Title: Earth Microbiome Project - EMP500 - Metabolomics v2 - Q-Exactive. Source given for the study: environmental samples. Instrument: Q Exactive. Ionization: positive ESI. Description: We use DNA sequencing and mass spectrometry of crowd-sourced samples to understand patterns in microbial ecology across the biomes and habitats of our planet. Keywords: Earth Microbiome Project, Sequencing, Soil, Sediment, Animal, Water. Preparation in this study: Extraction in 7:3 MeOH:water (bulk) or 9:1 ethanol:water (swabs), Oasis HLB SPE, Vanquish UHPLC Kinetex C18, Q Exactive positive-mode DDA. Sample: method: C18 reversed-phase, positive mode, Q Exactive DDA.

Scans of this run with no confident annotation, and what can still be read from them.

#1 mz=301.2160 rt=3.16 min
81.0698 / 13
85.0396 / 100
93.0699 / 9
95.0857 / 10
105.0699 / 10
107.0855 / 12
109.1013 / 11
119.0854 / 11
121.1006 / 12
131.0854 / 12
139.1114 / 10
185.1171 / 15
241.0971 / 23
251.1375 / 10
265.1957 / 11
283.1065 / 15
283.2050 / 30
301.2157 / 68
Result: Fragments: 283.2050 C20H27O+, 107.0855 C8H11+, 81.0698 C6H9+. Ion formula C20H29O2+; adduct and structure open.

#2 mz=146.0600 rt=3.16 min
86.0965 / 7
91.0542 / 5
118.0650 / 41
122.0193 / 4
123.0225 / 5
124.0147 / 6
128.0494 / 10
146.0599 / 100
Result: Ion formula C9H8NO+; adduct and structure open. Class: Indoles and derivatives. This scan alone may not settle the call. (p = 0.98)

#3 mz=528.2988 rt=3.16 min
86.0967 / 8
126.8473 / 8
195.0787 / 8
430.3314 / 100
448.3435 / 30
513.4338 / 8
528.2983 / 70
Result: Assigned ions: 448.3435 C27H46NO4+, 430.3314 C27H44NO3+, 86.0967 C5H12N+. Tentative composition C27H46NO7S+. (p = 0.82)

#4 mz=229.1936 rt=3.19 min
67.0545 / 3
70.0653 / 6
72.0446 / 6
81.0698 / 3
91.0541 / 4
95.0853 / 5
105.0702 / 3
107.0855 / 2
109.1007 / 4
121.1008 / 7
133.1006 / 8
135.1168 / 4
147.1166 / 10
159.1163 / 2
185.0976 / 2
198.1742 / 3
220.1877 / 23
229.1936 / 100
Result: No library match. No formula scored well. Low-mass fragments fit 159.1163 C12H15+, 109.1007 C8H13+, 107.0855 C8H11+, 105.0702 C8H9+, 95.0853 C7H11+, 91.0541 C7H7+, 81.0698 C6H9+, 67.0545 C5H7+. Possible markers: 91.0541 (benzyl or tropylium).

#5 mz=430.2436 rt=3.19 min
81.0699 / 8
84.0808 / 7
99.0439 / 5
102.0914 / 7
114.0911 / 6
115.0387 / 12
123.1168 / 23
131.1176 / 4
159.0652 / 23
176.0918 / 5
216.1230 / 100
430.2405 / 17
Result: Main product ions: 216.1230 C10H18NO4+, 159.0652 C7H11O4+, 123.1168 C9H15+. Likely COC(=O)CCC(=O)OCCN1C(C)(C)CC(OC(=O)CCC(=O)OC)CC1(C)C (C21H35NO8, [M+H]+). (p = 0.77).
Ranked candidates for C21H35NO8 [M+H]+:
COC(=O)CCC(=O)OCCN1C(C)(C)CC(OC(=O)CCC(=O)OC)CC1(C)C (0.77)
other (0.23)

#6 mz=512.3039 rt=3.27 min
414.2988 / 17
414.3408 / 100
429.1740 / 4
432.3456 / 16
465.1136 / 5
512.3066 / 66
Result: Ion formula C27H46NO6S+; adduct and structure open. This scan alone may not settle the call. Some main peaks are unassigned, so the spectrum may be mixed.

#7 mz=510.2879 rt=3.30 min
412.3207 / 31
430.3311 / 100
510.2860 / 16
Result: Fragment formulas: 430.3311 C27H44NO3+, 412.3207 C27H42NO2+. Tentative composition C27H44NO6S+. (p = 0.69)

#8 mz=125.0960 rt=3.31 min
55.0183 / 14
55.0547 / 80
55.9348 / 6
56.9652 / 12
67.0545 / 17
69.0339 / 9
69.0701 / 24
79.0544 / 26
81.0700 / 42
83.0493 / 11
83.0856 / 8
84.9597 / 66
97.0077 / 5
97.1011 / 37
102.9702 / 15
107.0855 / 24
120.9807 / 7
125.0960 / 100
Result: Fragments: 81.0700 C6H9+, 55.0547 C4H7+. Likely formula C8H12O ([M+H]+, ion C8H13O+). (p = 0.79)

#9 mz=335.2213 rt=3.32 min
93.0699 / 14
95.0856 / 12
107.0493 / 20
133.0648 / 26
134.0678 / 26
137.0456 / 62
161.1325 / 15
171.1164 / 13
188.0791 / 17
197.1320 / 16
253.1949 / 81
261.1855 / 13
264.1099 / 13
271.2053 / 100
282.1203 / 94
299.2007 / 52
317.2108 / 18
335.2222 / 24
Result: Ion formula C20H31O4+; adduct and structure open. This scan alone may not settle the call. (p = 0.91)

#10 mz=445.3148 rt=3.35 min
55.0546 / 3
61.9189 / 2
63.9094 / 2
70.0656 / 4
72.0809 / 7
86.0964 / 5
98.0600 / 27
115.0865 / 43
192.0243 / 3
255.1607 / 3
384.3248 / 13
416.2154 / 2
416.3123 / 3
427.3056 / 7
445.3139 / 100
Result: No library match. No formula scored well. Low-mass fragments fit 115.0865 C5H11N2O+, 98.0600 C5H8NO+, 86.0964 C5H12N+, 72.0809 C4H10N+, 70.0656 C4H8N+, 55.0546 C4H7+.

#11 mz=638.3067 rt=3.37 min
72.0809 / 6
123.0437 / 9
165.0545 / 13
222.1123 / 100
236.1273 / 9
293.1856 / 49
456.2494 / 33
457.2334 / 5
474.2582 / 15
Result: Fragments: 474.2582 C25H36N3O6+, 456.2494 C25H34N3O5+, 293.1856 C16H25N2O3+, 222.1123 C12H16NO3+, 165.0545 C9H9O3+, 123.0437 C7H7O2+. [M+H]+ of C34H43N3O9; best candidate, uncertain: O=C(CCc1ccc(O)c(O)c1)NCCCCN(CCCNC(=O)CCc1ccc(O)c(O)c1)C(=O)CCc1ccc(O)c(O)c1. (p = 0.55).
Ranked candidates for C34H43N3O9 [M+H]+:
O=C(CCc1ccc(O)c(O)c1)NCCCCN(CCCNC(=O)CCc1ccc(O)c(O)c1)C(=O)CCc1ccc(O)c(O)c1 (0.55)
O=C(CCc1ccc(O)c(O)c1)NCCCNCCCCN(C(=O)CCc1ccc(O)c(O)c1)C(=O)CCc1ccc(O)c(O)c1 (in silico) (0.03)
other (0.42)

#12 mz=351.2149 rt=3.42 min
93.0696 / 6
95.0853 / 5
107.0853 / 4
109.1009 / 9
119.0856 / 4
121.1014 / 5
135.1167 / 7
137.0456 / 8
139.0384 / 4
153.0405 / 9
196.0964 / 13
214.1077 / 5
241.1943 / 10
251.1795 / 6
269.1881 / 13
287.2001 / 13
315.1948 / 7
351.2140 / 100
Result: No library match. No formula scored well. Neutral losses: 2 H2O to 315.1948. Low-mass fragments fit 137.0456 C5H5N4O+, 119.0856 C9H11+, 109.1009 C8H13+, 107.0853 C8H11+, 95.0853 C7H11+, 93.0696 C7H9+.

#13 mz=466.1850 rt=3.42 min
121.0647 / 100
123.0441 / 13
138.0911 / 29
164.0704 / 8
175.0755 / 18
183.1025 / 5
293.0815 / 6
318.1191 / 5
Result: Peaks explained: 175.0755 C11H11O2+, 138.0911 C8H12NO+, 121.0647 C8H9O+. Likely formula C26H27NO7 ([M+H]+, ion C26H28NO7+). (p = 0.80).
Ranked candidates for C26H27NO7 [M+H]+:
O=C(NCCc1ccc(O)cc1)C1Cc2cc(O)c(O)cc2C(c2ccc(O)c(O)c2)C1CO (in silico) (0.13)
other (0.87)

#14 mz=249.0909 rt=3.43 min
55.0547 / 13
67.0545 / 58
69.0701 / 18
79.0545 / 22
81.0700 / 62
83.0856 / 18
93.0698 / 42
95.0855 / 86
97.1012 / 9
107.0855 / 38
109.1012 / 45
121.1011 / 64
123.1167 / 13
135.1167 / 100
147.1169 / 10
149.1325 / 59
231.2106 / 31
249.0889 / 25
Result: Ion formula C17H13O2+; adduct and structure open. This scan alone may not settle the call.

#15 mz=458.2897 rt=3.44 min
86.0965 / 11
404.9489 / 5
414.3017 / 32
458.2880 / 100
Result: Ion formula C27H40NO5+; adduct and structure open. (p = 0.92).
Ranked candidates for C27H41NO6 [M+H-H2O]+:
Hydrocortamate, CCN(CC)CC(=O)OCC(=O)C1(O)CCC2C3CCC4=CC(=O)CCC4(C)C3C(O)CC21C (0.30)
other (0.70)

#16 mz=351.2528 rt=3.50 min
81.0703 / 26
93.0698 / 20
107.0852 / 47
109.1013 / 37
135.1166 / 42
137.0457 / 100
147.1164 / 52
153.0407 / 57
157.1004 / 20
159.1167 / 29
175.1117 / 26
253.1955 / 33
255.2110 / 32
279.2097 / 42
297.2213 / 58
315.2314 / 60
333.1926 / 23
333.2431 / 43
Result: Main product ions: 315.2314 C21H31O2+, 297.2213 C21H29O+. Likely formula C21H34O4 ([M+H]+, ion C21H35O4+). Class: Steroids and steroid derivatives. (p = 0.97).
Ranked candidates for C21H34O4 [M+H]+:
Tetrahydrocorticosterone, CC12CC(O)C3C(CCC4CC(O)CCC43C)C1CCC2C(=O)CO (0.34)
Pregnanetriolone, CC(O)C1(O)CCC2C3CCC4CC(O)CCC4(C)C3C(=O)CC21C (0.24)
Tetrahydrodeoxycortisol, CC12CCC(O)CC1CCC1C2CCC2(C)C1CCC2(O)C(=O)CO (0.04)
other (0.38)

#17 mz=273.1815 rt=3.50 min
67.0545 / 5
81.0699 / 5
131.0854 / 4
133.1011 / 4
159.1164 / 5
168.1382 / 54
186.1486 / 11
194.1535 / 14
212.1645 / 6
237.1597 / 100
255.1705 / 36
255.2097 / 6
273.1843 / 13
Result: Likely formula C13H24N2O4 ([M+H]+, ion C13H25N2O4+). This scan alone may not settle the call. (p = 0.76)

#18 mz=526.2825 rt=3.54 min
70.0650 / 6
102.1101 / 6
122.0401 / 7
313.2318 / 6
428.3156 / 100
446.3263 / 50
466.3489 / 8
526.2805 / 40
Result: Peaks explained: 446.3263 C27H44NO4+, 428.3156 C27H42NO3+, 70.0650 C4H8N+. Tentative composition C27H44NO7S+. (p = 0.73)

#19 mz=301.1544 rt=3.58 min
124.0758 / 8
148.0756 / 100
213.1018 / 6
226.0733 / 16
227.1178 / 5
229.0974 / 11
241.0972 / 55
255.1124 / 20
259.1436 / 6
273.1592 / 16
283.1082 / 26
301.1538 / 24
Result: Assigned ions: 273.1592 C16H21N2O2+, 255.1124 C15H15N2O2+, 241.0972 C14H13N2O2+, 148.0756 C9H10NO+. Tentative composition C17H21N2O3+. (p = 0.66)

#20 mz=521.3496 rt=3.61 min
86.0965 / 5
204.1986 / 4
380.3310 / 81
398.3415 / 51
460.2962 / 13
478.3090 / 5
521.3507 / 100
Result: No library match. No formula scored well. Neutral losses: C2H8NO4P to 380.3310. Low-mass fragments fit 86.0965 C5H12N+.

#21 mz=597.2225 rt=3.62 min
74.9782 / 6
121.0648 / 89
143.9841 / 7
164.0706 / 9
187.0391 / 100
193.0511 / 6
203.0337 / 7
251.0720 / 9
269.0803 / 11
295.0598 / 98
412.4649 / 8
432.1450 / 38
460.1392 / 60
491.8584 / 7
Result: Peaks explained: 295.0598 C17H11O5+, 187.0391 C11H7O3+. [M+H]+ of C34H32N2O8; best candidate, uncertain: Cannabisin B, O=C(NCCc1ccc(O)cc1)C1=Cc2cc(O)c(O)cc2C(c2ccc(O)c(O)c2)C1C(=O)NCCc1ccc(O)cc1. (p = 0.52).
Ranked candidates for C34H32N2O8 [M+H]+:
Cannabisin B, O=C(NCCc1ccc(O)cc1)C1=Cc2cc(O)c(O)cc2C(c2ccc(O)c(O)c2)C1C(=O)NCCc1ccc(O)cc1 (0.52)
O=C(C=C1c2ccc(O)c(O)c2C(c2ccc(O)c(O)c2)C1C(=O)NCCc1ccc(O)cc1)NCCc1ccc(O)cc1 (0.05)
O=C(C=C1c2cc(O)c(O)cc2C(c2ccc(O)c(O)c2)C1C(=O)NCCc1ccc(O)cc1)NCCc1ccc(O)cc1 (0.04)
O=C(NCCc1ccc(O)cc1)C1C(=Cc2ccc(O)c(O)c2)C(=O)N(CCc2ccc(O)cc2)C1c1ccc(O)c(O)c1 (0.03)
other (0.36)

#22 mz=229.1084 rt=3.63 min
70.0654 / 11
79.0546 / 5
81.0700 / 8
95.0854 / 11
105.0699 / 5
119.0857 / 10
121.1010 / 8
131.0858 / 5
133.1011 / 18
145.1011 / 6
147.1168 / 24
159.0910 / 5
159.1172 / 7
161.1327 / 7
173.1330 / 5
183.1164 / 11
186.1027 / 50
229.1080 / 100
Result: Tentative composition C12H13N4O+. This scan alone may not settle the call. (p = 0.71).
Ranked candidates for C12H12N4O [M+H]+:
CC1(C)CC2(C)OC(=N)C1(C#N)C2(C#N)C#N (0.25)
other (0.75)

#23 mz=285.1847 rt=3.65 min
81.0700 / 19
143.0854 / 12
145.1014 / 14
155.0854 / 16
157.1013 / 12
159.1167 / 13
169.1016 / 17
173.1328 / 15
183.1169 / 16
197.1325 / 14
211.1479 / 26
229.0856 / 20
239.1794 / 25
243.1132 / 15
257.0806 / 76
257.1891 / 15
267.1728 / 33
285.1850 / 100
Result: Assigned ions: 239.1794 C18H23+, 211.1479 C16H19+, 183.1169 C14H15+, 169.1016 C13H13+, 155.0854 C12H11+, 81.0700 C6H9+. Ion formula C19H25O2+; adduct and structure open. (p = 0.98)

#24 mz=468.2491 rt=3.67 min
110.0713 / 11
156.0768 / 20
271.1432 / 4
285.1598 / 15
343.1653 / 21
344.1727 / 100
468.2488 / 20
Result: Tentative composition C26H34N3O5+. Another ion of the same compound would help confirm this. (p = 0.59)

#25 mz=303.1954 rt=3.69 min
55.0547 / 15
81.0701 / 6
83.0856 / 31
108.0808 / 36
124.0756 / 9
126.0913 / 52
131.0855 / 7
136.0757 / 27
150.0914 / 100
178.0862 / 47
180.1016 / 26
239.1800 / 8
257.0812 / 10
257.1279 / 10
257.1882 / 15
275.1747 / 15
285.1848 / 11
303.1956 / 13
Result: Tentative composition C19H27O3+. This scan alone may not settle the call. Some main peaks are unassigned, so the spectrum may be mixed.
